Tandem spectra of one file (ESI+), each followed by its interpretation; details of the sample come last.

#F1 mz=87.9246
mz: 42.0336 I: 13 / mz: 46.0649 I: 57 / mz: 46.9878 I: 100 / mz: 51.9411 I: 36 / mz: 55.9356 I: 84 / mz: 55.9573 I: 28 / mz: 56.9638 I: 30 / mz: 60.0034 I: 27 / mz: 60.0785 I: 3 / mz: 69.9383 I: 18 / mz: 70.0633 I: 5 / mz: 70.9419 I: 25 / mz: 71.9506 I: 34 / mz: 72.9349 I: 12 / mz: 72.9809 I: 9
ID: Likely inorganic or metal-containing ion. Estimated probability 0.80.

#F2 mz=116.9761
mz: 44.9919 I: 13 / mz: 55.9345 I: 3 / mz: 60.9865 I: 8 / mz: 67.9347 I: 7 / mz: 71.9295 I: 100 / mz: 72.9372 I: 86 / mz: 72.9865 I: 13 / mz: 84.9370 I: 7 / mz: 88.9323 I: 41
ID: Likely inorganic or metal-containing ion. Estimated probability 0.80.

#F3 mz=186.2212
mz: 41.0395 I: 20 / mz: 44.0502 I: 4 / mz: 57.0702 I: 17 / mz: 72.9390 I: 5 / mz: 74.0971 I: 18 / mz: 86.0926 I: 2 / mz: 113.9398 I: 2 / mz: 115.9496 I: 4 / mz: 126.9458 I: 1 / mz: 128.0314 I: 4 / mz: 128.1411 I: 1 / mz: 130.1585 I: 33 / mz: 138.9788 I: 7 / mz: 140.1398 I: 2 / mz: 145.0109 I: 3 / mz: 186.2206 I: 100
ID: Tentative composition C12H28N+. The call may need more than this one scan. Estimated probability 0.84.
Peak assignments: 44.0502: C2H6N+ loss of C10H22 | 57.0702: C4H9+ loss of C8H19N | 74.0971: C4H12N+ loss of C8H16 | 130.1585: C8H20N+ loss of C4H8 | 186.2206: precursor

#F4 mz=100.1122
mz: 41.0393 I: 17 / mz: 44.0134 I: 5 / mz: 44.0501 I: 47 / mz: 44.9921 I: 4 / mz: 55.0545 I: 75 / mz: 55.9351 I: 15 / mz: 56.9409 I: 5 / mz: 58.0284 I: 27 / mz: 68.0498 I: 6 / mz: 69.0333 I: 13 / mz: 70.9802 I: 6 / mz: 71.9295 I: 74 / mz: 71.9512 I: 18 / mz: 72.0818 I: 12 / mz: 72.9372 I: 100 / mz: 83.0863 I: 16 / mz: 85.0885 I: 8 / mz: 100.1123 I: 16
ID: C6H14N+; most likely C6H13N as [M+H]+. No structure assigned. Much of the strong signal is not assigned to this ion.

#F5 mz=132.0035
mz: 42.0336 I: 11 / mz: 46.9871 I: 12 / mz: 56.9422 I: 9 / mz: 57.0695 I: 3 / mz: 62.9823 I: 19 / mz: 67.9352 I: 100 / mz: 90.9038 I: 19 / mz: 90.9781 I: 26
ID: Likely inorganic or metal-containing ion. Estimated probability 0.80.

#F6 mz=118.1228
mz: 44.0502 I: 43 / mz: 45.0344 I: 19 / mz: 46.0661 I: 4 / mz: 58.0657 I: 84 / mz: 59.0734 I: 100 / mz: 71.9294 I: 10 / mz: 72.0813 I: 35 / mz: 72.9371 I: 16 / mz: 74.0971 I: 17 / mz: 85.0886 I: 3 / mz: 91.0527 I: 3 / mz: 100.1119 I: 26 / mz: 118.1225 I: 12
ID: [M+H]+ of C6H15NO, probably N,N-Diethylethanolamine, CCN(CC)CCO. Estimated probability 0.80.
Peak assignments: 44.0502: C2H6N+ loss of C4H10O | 45.0344: C2H5O+ loss of C4H11N | 46.0661: C2H8N+ loss of C4H8O | 58.0657: C3H8N+ loss of C3H8O | 72.0813: C4H10N+ loss of C2H6O | 74.0971: C4H12N+ loss of C2H4O | 100.1119: C6H14N+ loss of H2O | 118.1225: precursor
Ranked candidates for C6H15NO [M+H]+: N,N-Diethylethanolamine, CCN(CC)CCO (0.80) | none of these (0.20)

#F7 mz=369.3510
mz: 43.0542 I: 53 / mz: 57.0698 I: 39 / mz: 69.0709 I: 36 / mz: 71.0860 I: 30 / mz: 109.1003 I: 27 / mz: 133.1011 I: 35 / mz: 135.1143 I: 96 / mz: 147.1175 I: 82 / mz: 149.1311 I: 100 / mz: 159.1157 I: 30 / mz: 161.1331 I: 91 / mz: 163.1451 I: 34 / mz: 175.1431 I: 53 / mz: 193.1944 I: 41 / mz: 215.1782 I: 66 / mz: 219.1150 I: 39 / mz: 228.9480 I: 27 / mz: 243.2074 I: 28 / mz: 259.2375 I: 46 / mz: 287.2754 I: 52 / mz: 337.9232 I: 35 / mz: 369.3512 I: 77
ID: Composition C27H45+; not identified further.

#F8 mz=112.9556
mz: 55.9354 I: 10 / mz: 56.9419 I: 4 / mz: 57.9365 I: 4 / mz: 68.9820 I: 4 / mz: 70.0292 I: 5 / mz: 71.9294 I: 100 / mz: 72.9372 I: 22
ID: Likely inorganic or metal-containing ion. Estimated probability 0.80.

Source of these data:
Organism or sample type: Homo sapiens
Instrument: 6545 Q-TOF LC/MS
Data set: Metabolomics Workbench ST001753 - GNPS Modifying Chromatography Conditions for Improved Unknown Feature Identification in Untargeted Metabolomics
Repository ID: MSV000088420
